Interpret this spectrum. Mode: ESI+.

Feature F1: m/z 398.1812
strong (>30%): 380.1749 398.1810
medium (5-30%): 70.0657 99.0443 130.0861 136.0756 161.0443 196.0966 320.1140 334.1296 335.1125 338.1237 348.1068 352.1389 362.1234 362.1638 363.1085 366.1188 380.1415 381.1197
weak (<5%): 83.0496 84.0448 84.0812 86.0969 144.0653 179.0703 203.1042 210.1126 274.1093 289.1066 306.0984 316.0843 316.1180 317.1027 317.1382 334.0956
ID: Fragments with one fitting formula: 99.0443 C5H7O2+, 86.0969 C5H12N+, 84.0812 C5H10N+, 84.0448 C4H6NO+, 83.0496 C5H7O+, 70.0657 C4H8N+. No formula scored well. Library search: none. Observed at 3.4 min.

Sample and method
Source given for the study: environmental samples
Method: laboratory 7
Extract: PPL solid-phase extraction
Material: algae extract 5% in marine DOM
Data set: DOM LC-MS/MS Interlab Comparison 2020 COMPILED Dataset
